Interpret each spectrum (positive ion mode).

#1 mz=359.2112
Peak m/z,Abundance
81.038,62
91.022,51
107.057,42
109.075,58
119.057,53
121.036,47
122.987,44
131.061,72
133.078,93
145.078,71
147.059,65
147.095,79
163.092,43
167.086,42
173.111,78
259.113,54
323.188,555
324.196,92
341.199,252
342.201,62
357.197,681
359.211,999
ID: Neutral losses: H2O to 341.199. Fragments with one fitting formula: 167.086 C13H11+. No confident formula. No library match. It comes off at 257 s.

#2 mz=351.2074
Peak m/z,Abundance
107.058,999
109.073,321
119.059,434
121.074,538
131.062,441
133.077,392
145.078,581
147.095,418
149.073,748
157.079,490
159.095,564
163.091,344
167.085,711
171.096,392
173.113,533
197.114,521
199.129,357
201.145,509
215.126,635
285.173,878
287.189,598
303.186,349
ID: Likely formula C22H26N2O2 ([M+H]+, ion C22H27N2O2+). Much of the strong signal is not assigned to this ion. It comes off at 260 s.

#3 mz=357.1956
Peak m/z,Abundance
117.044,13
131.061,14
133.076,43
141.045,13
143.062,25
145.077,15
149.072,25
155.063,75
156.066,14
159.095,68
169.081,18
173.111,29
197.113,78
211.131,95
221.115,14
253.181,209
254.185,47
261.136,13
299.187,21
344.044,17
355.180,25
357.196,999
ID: Fragments with one fitting formula: 141.045 C9H5N2+, 133.076 C8H9N2+. No confident formula. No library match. It comes off at 260 s.

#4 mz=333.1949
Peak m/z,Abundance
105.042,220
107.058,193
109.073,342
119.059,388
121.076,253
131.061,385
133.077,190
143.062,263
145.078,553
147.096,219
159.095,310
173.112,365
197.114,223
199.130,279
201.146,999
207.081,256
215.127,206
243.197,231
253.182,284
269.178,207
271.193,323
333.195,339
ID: Neutral losses: CH2O2 + H2O to 269.178. Fragments with one fitting formula: 121.076 C7H9N2+. No confident formula. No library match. It comes off at 267 s.

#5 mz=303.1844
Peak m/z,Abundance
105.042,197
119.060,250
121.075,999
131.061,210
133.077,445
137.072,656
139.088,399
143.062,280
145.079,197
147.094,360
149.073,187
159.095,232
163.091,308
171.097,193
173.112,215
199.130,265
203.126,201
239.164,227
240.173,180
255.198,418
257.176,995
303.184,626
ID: Fragments with one fitting formula: 131.061 C8H7N2+. No confident formula. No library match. It comes off at 275 s.

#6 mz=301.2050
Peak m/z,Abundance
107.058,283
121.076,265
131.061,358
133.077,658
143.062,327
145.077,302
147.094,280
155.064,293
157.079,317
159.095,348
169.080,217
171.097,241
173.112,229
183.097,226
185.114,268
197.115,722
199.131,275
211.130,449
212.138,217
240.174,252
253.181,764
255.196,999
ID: No confident formula. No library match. It comes off at 277 s.

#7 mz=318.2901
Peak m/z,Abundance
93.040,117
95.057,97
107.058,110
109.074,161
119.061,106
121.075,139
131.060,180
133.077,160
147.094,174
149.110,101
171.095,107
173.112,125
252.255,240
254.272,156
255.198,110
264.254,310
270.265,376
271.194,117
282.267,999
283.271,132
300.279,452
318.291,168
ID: Neutral losses: H2O to 300.279, 2 H2O to 282.267. Fragments with one fitting formula: 119.061 C7H7N2+. No confident formula. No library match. It comes off at 280 s.

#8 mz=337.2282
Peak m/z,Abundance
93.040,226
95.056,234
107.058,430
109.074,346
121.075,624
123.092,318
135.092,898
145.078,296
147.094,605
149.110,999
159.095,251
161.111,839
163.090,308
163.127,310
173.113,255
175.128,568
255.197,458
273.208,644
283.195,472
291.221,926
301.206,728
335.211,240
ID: Neutral losses: 2 H2O to 301.206, 3 H2O to 283.195. Fragments with one fitting formula: 123.092 C7H11N2+. No confident formula. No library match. It comes off at 282 s.

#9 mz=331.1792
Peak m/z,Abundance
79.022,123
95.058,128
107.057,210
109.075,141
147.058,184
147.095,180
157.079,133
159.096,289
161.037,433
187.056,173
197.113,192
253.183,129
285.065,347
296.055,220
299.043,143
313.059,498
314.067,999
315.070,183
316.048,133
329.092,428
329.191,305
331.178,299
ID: No confident formula. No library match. It comes off at 284 s.

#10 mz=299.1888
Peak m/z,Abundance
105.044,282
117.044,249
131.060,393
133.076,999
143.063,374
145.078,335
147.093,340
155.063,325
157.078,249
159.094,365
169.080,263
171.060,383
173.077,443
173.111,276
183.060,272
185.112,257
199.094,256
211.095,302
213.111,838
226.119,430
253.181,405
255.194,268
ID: Fragments with one fitting formula: 133.076 C8H9N2+. No confident formula. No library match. It comes off at 284 s.

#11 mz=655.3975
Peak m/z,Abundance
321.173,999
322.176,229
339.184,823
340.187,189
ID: Best ion formula, uncertain: C40H56NaO6+. It comes off at 290 s.

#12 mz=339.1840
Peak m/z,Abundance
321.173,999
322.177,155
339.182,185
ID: Neutral losses: H2O to 321.173. Formula candidates: C18H28ClN2O2+ 0.36; C17H28N2O3P+ 0.20; C15H31O6S+ 0.11. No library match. It comes off at 290 s.

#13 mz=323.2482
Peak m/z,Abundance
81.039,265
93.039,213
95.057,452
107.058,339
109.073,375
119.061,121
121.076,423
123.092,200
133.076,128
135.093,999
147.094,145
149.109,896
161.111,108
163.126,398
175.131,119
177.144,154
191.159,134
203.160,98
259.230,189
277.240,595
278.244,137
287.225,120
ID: Neutral losses: 2 H2O to 287.225. Fragments with one fitting formula: 133.076 C8H9N2+, 123.092 C7H11N2+, 121.076 C7H9N2+, 119.061 C7H7N2+. No confident formula. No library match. It comes off at 292 s.

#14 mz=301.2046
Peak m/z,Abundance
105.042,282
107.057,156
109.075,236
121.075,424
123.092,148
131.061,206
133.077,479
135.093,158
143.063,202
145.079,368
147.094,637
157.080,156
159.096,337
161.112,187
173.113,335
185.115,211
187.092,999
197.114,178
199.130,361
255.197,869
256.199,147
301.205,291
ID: Fragments with one fitting formula: 123.092 C7H11N2+. No confident formula. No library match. It comes off at 300 s.

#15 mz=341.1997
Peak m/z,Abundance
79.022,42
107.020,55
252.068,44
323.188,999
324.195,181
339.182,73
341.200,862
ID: Neutral losses: H2O to 323.188. Formula candidates: C17H30N2O3P+ 0.17. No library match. It comes off at 301 s.

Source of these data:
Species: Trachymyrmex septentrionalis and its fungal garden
Instrument: impact HD
Extract: dichloromethane:methanol 2:1
Latitude and longitude as deposited: 34.93 N, 79.35 W
Material: fungus garden
Data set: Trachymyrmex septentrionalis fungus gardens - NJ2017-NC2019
